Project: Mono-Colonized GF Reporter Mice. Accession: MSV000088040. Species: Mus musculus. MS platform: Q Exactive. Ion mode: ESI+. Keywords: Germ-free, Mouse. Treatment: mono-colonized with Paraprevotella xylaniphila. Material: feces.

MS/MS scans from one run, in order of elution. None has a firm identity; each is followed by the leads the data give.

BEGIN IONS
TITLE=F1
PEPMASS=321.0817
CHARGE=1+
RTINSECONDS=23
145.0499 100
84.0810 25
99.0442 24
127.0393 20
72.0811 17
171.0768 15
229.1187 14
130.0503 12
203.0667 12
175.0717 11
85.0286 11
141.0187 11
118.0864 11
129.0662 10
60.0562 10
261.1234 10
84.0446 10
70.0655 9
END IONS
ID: Neutral losses: C6H8O6 to 145.0499, C6H12O6 to 141.0187. Small ions: 171.0768 C7H11N2O3+, 145.0499 C6H9O4+, 141.0187 C6H5O4+, 130.0503 C5H8NO3+, 129.0662 C5H9N2O2+, 127.0393 C6H7O3+, 118.0864 C5H12NO2+, 99.0442 C5H7O2+, 85.0286 C4H5O2+, 84.0810 C5H10N+, 84.0446 C4H6NO+, 72.0811 C4H10N+, 70.0655 C4H8N+. Commonly read as 84.0810 (lysine or pipecolate immonium), though other structures fit.

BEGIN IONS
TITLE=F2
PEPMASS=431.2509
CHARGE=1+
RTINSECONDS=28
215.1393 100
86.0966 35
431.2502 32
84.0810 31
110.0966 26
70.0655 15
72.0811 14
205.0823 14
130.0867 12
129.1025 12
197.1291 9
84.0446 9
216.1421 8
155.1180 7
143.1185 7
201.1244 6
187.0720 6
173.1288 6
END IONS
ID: Small ions: 173.1288 C8H17N2O2+, 155.1180 C8H15N2O+, 143.1185 C7H15N2O+, 130.0867 C6H12NO2+, 129.1025 C6H13N2O+, 110.0966 C7H12N+, 86.0966 C5H12N+, 84.0810 C5H10N+, 84.0446 C4H6NO+, 72.0811 C4H10N+, 70.0655 C4H8N+. Commonly read as 86.0966 (leucine or isoleucine immonium), 84.0810 (lysine or pipecolate immonium), 70.0655 (proline immonium), though other structures fit. Ranked ion formulas (unconfirmed): C19H35N4O7+ (96% of fragment height).

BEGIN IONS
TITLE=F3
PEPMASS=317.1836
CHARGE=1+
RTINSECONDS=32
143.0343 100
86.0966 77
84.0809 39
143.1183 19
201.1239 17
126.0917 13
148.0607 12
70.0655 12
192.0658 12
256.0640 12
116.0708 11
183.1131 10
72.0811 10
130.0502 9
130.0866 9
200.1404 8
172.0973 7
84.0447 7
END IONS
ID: Ion formula probably C13H25N4O5+. This scan alone may not settle the call. (p = 0.69).
Fragment ions: m/z 70.0655 C4H8N+ | m/z 72.0811 C4H10N+ | m/z 84.0447 C4H6NO+ | m/z 84.0809 C5H10N+ | m/z 86.0966 C5H12N+ | m/z 116.0708 C5H10NO2+ | m/z 126.0917 C7H12NO+ (C6H13N3O4 lost) | m/z 130.0502 C5H8NO3+ (C8H17N3O2 lost) | m/z 130.0866 C6H12NO2+ (C7H13N3O3 lost) | m/z 143.0343 C6H7O4+ (C7H18N4O lost) | m/z 143.1183 C7H15N2O+ (C6H10N2O4 lost) | m/z 148.0607 C5H10NO4+ (C8H15N3O lost) | m/z 172.0973 C8H14NO3+ (C5H11N3O2 lost) | m/z 183.1131 C9H15N2O2+ (C4H10N2O3 lost) | m/z 192.0658 C10H10NO3+ (C3H15N3O2 lost) | m/z 200.1404 C9H18N3O2+ (C4H7NO3 lost) | m/z 201.1239 C9H17N2O3+ (C4H8N2O2 lost)

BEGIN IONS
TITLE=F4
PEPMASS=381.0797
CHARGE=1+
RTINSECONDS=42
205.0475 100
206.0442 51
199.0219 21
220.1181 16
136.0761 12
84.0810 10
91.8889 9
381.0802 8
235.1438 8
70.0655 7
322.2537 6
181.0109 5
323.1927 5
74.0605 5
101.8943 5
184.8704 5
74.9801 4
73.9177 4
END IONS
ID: Ion C15H18NaO10+, likely [M+Na]+ of C15H18O10; structure open. Another ion of the same compound would help confirm this. (p = 0.88).
Fragment ions: m/z 181.0109 C6H6NaO5+ | m/z 199.0219 C6H8NaO6+ (C9H10O4 lost) | m/z 205.0475 C9H10NaO4+ (C6H8O6 lost) | m/z 381.0802 C15H18NaO10+ (precursor)

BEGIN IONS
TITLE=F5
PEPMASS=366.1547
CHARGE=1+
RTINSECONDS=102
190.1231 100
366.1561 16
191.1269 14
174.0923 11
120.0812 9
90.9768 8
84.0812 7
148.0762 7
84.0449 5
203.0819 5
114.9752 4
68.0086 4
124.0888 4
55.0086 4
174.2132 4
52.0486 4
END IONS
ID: Ion C18H24NO7+, likely [M+H]+ of C18H23NO7; structure open. (p = 0.90).
Fragment ions: m/z 84.0449 C4H6NO+ | m/z 84.0812 C5H10N+ | m/z 120.0812 C8H10N+ | m/z 148.0762 C9H10NO+ | m/z 174.0923 C11H12NO+ (C7H12O6 lost) | m/z 190.1231 C12H16NO+ (C6H8O6 lost) | m/z 366.1561 C18H24NO7+ (precursor)

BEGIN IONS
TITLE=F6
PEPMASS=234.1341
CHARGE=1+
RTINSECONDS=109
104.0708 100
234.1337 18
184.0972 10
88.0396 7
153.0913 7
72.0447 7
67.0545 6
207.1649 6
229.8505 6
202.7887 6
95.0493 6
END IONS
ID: [M+H]+ of C10H19NO5; a weak lead is Methyl pantothenate, COC(=O)CCNC(=O)C(O)C(C)(C)CO or something close to it. (p = 0.51).
Fragment ions: m/z 67.0545 C5H7+ (C5H13NO5 lost) | m/z 72.0447 C3H6NO+ (C7H14O4 lost) | m/z 88.0396 C3H6NO2+ (C7H14O3 lost) | m/z 95.0493 C6H7O+ (C4H13NO4 lost) | m/z 104.0708 C4H10NO2+ (C6H10O3 lost) | m/z 153.0913 C9H13O2+ (CH7NO3 lost) | m/z 184.0972 C9H14NO3+ (CH6O2 lost) | m/z 234.1337 C10H20NO5+ (precursor)
Chance of each structure for C10H19NO5 [M+H]+: Methyl pantothenate, COC(=O)CCNC(=O)C(O)C(C)(C)CO, p=0.43 | none of these, p=0.57

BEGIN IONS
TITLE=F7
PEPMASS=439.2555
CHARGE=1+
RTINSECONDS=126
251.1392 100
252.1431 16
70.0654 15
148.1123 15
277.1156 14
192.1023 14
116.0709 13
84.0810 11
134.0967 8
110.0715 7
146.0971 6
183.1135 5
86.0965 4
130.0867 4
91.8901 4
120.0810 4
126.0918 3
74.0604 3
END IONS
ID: Small ions: 148.1123 C10H14N+, 146.0971 C10H12N+, 134.0967 C9H12N+, 116.0709 C5H10NO2+, 110.0715 C5H8N3+, 84.0810 C5H10N+, 70.0654 C4H8N+. Commonly read as 70.0654 (proline immonium), though other structures fit. Ranked ion formulas (unconfirmed): C21H35N4O6+ (94% of fragment height).

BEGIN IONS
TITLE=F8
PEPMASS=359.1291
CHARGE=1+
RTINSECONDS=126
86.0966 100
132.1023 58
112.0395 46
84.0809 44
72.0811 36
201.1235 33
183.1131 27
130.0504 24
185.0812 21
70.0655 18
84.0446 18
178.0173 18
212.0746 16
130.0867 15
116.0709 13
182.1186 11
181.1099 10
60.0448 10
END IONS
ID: Small ions: 132.1023 C6H14NO2+, 130.0867 C6H12NO2+, 130.0504 C5H8NO3+, 116.0709 C5H10NO2+, 112.0395 C5H6NO2+, 86.0966 C5H12N+, 84.0809 C5H10N+, 84.0446 C4H6NO+, 72.0811 C4H10N+, 70.0655 C4H8N+, 60.0448 C2H6NO+. Commonly read as 86.0966 (leucine or isoleucine immonium), 84.0809 (lysine or pipecolate immonium), 84.0446 (glutamate or glutamine fragment), though other structures fit. Ranked ion formulas (unconfirmed): C11H23N2O11+ (92% of fragment height).

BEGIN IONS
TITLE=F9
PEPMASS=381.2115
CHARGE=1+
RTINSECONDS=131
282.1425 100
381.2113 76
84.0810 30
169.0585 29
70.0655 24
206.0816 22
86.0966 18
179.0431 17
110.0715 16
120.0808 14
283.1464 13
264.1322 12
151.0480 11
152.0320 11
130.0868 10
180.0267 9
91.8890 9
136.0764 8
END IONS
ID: Ion formula probably C16H30N4NaO5+. (p = 0.55).
Fragment ions: m/z 70.0655 C4H8N+ | m/z 84.0810 C5H10N+ | m/z 86.0966 C5H12N+ | m/z 110.0715 C5H8N3+ | m/z 120.0808 C8H10N+ | m/z 130.0868 C6H12NO2+ | m/z 136.0764 C8H10NO+ | m/z 151.0480 C5H8N2NaO2+ | m/z 152.0320 C5H7NNaO3+ | m/z 169.0585 C5H10N2NaO3+ | m/z 179.0431 C6H8N2NaO3+ | m/z 180.0267 C6H7NNaO4+ | m/z 206.0816 C11H12NO3+ (C5H18N3NaO2 lost) | m/z 264.1322 C11H19N3NaO3+ (C5H11NO2 lost) | m/z 282.1425 C11H21N3NaO4+ (C5H9NO lost) | m/z 381.2113 C16H30N4NaO5+ (precursor)
Chance of each structure for C16H30N4O5 [M+Na]+: Ile-Val-Gln, CCC(C)C(N)C(=O)NC(C(=O)NC(CCC(N)=O)C(=O)O)C(C)C, p=0.04 | Val-Ile-Gln, CCC(C)C(NC(=O)C(N)C(C)C)C(=O)NC(CCC(N)=O)C(=O)O, p=0.04 | Gln-Leu-Val, CC(C)CC(NC(=O)C(N)CCC(N)=O)C(=O)NC(C(=O)O)C(C)C, p=0.03 | none of these, p=0.89

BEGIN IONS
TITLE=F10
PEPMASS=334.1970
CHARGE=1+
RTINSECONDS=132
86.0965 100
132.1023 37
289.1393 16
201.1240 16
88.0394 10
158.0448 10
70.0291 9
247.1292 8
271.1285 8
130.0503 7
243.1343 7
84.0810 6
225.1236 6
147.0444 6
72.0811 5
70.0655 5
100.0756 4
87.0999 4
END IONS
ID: Neutral losses: C2H7N to 289.1393. Small ions: 132.1023 C6H14NO2+, 130.0503 C5H8NO3+, 88.0394 C3H6NO2+, 86.0965 C5H12N+, 84.0810 C5H10N+, 72.0811 C4H10N+, 70.0291 C3H4NO+. Commonly read as 86.0965 (leucine or isoleucine immonium), though other structures fit. Ranked ion formulas (unconfirmed): C14H28N3O6+ (97% of fragment height); C16H33NO2PS+ (72% of fragment height).

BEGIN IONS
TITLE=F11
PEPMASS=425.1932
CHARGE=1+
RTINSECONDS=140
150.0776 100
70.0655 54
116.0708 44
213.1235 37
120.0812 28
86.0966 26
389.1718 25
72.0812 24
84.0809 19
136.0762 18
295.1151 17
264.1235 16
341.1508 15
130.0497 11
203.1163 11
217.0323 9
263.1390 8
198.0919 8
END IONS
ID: Neutral losses: 2 H2O to 389.1718. Small ions: 150.0776 C6H8N5+, 136.0762 C8H10NO+, 130.0497 C5H8NO3+, 120.0812 C8H10N+, 116.0708 C5H10NO2+, 86.0966 C5H12N+, 84.0809 C5H10N+, 72.0812 C4H10N+, 70.0655 C4H8N+. Commonly read as 136.0762 (tyrosine immonium), 120.0812 (phenylalanine immonium), 86.0966 (leucine or isoleucine immonium), though other structures fit. Ranked ion formulas (unconfirmed): C21H25N6O4+ (94% of fragment height).

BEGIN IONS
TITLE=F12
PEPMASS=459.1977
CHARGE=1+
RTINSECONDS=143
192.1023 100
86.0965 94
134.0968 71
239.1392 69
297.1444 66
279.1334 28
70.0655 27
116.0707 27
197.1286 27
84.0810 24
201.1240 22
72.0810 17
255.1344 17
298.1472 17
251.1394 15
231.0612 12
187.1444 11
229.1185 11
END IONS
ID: Ion formula probably C20H31N2O10+. (p = 0.55).
Fragment ions: m/z 70.0655 C4H8N+ | m/z 72.0810 C4H10N+ | m/z 84.0810 C5H10N+ | m/z 86.0965 C5H12N+ | m/z 116.0707 C5H10NO2+ | m/z 134.0968 C9H12N+ | m/z 187.1444 C9H19N2O2+ | m/z 192.1023 C11H14NO2+ | m/z 197.1286 C10H17N2O2+ | m/z 201.1240 C9H17N2O3+ | m/z 229.1185 C10H17N2O4+ | m/z 231.0612 C8H11N2O6+ | m/z 239.1392 C12H19N2O3+ | m/z 251.1394 C13H19N2O3+ | m/z 255.1344 C12H19N2O4+ | m/z 279.1334 C14H19N2O4+ (C6H12O6 lost) | m/z 297.1444 C14H21N2O5+ (C6H10O5 lost)

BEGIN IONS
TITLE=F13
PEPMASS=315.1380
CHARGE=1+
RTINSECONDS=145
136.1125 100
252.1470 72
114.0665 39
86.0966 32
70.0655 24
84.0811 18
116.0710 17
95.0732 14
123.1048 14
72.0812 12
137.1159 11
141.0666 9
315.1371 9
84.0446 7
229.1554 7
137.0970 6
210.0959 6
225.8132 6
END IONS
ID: Small ions: 141.0666 C6H9N2O2+, 137.0970 C9H13O+, 136.1125 C9H14N+, 116.0710 C5H10NO2+, 114.0665 C4H8N3O+, 86.0966 C5H12N+, 84.0811 C5H10N+, 84.0446 C4H6NO+, 72.0812 C4H10N+, 70.0655 C4H8N+. Commonly read as 86.0966 (leucine or isoleucine immonium), 84.0811 (lysine or pipecolate immonium), 70.0655 (proline immonium), though other structures fit.

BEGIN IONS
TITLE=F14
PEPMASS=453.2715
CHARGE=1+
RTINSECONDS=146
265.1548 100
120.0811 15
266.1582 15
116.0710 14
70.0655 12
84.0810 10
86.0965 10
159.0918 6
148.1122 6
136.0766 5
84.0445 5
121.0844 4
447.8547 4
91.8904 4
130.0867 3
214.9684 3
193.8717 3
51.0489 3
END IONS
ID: Small ions: 159.0918 C10H11N2+, 148.1122 C10H14N+, 136.0766 C8H10NO+, 120.0811 C8H10N+, 116.0710 C5H10NO2+, 86.0965 C5H12N+, 84.0810 C5H10N+, 70.0655 C4H8N+. Commonly read as 120.0811 (phenylalanine immonium), though other structures fit. Ranked ion formulas (unconfirmed): C22H37N4O6+ (77% of fragment height).

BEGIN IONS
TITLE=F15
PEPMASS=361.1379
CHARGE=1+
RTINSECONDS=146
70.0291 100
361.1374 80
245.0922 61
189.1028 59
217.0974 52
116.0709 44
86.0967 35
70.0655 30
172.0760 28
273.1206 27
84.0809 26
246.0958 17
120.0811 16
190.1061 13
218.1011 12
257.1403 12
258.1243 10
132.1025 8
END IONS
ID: Small ions: 132.1025 C6H14NO2+, 120.0811 C8H10N+, 116.0709 C5H10NO2+, 86.0967 C5H12N+, 84.0809 C5H10N+, 70.0655 C4H8N+, 70.0291 C3H4NO+. Commonly read as 120.0811 (phenylalanine immonium), 86.0967 (leucine or isoleucine immonium), 84.0809 (lysine or pipecolate immonium), though other structures fit.

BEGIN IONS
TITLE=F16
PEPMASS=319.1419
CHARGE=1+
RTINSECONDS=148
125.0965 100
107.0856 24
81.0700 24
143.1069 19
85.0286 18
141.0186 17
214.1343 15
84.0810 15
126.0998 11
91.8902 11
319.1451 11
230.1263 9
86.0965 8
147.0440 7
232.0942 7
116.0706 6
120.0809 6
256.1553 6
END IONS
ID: Small ions: 143.1069 C8H15O2+, 141.0186 C6H5O4+, 125.0965 C8H13O+, 120.0809 C8H10N+, 116.0706 C5H10NO2+, 107.0856 C8H11+, 86.0965 C5H12N+, 85.0286 C4H5O2+, 84.0810 C5H10N+, 81.0700 C6H9+.

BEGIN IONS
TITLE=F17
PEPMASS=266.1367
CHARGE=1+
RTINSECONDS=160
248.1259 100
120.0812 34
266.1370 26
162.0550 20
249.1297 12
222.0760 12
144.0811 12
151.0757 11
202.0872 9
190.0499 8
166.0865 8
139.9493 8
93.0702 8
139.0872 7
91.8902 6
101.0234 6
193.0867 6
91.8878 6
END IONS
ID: Ion formula probably C12H21NNaO4+. Another ion of the same compound would help confirm this. (p = 0.84).
Fragment ions: m/z 93.0702 C7H9+ (C5H12NNaO4 lost) | m/z 101.0234 C4H5O3+ (C8H16NNaO lost) | m/z 120.0812 C8H10N+ (C4H11NaO4 lost) | m/z 144.0811 C10H10N+ (C2H11NaO4 lost) | m/z 151.0757 C9H11O2+ (C3H10NNaO2 lost) | m/z 166.0865 C9H12NO2+ (C3H9NaO2 lost) | m/z 193.0867 C11H13O3+ (CH8NNaO lost) | m/z 248.1259 C12H19NNaO3+ (H2O lost) | m/z 266.1370 C12H21NNaO4+ (precursor)

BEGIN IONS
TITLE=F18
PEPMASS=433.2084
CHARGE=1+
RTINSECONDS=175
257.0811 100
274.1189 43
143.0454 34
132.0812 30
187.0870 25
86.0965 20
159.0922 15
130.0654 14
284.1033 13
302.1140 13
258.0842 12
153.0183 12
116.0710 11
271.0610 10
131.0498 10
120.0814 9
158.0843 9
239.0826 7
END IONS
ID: Ion C21H29N4O6+, likely [M+H]+ of C21H28N4O6; structure open. (p = 0.77).
Fragment ions: m/z 86.0965 C5H12N+ | m/z 116.0710 C5H10NO2+ | m/z 120.0814 C8H10N+ | m/z 130.0654 C9H8N+ | m/z 131.0498 C9H7O+ | m/z 132.0812 C9H10N+ | m/z 143.0454 C5H7N2O3+ | m/z 153.0183 C7H5O4+ | m/z 159.0922 C10H11N2+ | m/z 187.0870 C11H11N2O+ | m/z 239.0826 C14H11N2O2+ (C7H18N2O4 lost) | m/z 257.0811 C15H13O4+ (C6H16N4O2 lost) | m/z 271.0610 C15H11O5+ (C6H18N4O lost) | m/z 274.1189 C14H16N3O3+ (C7H13NO3 lost) | m/z 284.1033 C15H14N3O3+ (C6H15NO3 lost) | m/z 302.1140 C15H16N3O4+ (C6H13NO2 lost)
Chance of each structure for C21H28N4O6 [M+H]+: CCC(C)C(NC(=O)C(Cc1c[nH]c2ccccc12)NC(=O)C(N)CC(=O)O)C(=O)O, p=0.15 | CC(C)CC(NC(=O)C(Cc1c[nH]c2ccccc12)NC(=O)C(N)CC(=O)O)C(=O)O, p=0.13 | CC(C)CC(NC(=O)C(CC(=O)O)NC(=O)C(N)Cc1c[nH]c2ccccc12)C(=O)O, p=0.12 | CCC(C)C(N)C(=O)NC(Cc1c[nH]c2ccccc12)C(=O)NC(CC(=O)O)C(=O)O, p=0.06 | CCC(C)C(NC(=O)C(CC(=O)O)NC(=O)C(N)Cc1c[nH]c2ccccc12)C(=O)O, p=0.05 | none of these, p=0.49

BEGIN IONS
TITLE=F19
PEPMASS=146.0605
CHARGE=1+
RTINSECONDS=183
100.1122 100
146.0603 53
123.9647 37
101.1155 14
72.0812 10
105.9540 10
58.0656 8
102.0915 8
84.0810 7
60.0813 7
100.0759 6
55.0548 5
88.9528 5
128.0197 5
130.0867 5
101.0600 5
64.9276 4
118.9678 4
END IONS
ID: Ion formula probably C9H8NO+. This scan alone may not settle the call. Much of the strong signal is not assigned to this ion.

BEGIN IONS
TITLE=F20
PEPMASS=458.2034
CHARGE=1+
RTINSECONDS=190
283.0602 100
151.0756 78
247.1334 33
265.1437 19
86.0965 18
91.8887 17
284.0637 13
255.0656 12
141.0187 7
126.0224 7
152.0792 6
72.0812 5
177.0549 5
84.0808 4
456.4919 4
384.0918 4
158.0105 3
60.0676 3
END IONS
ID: Ion C21H32NO10+, likely [M+NH4]+ of C21H28O10; structure open. Likely class: Organooxygen compounds. (p = 0.92).
Fragment ions: m/z 141.0187 C6H5O4+ | m/z 151.0756 C9H11O2+ | m/z 177.0549 C10H9O3+ | m/z 247.1334 C15H19O3+ | m/z 265.1437 C15H21O4+ (C6H11NO6 lost)
Chance of each structure for C21H28O10 [M+NH4]+: gamma-CEHC glucuronide, Cc1c(OC2OC(C(=O)O)C(O)C(O)C2O)cc2c(c1C)OC(C)(CCC(=O)O)CC2, p=0.42 | none of these, p=0.58

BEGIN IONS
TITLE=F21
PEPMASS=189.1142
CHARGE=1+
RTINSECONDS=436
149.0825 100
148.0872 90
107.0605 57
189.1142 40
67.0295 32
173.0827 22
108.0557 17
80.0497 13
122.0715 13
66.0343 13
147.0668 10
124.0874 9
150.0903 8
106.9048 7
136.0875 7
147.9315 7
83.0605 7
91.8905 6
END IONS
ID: Ion formula probably C10H13N4+. (p = 0.69).
Fragment ions: m/z 66.0343 C4H4N+ (C6H9N3 lost) | m/z 67.0295 C3H3N2+ (C7H10N2 lost) | m/z 80.0497 C5H6N+ (C5H7N3 lost) | m/z 83.0605 C4H7N2+ (C6H6N2 lost) | m/z 107.0605 C6H7N2+ (C4H6N2 lost) | m/z 108.0557 C5H6N3+ (C5H7N lost) | m/z 122.0715 C6H8N3+ (C4H5N lost) | m/z 124.0874 C6H10N3+ (C4H3N lost) | m/z 136.0875 C7H10N3+ (C3H3N lost) | m/z 147.0668 C7H7N4+ (C3H6 lost) | m/z 148.0872 C8H10N3+ (C2H3N lost) | m/z 149.0825 C7H9N4+ (C3H4 lost) | m/z 173.0827 C9H9N4+ (CH4 lost) | m/z 189.1142 C10H13N4+ (precursor)
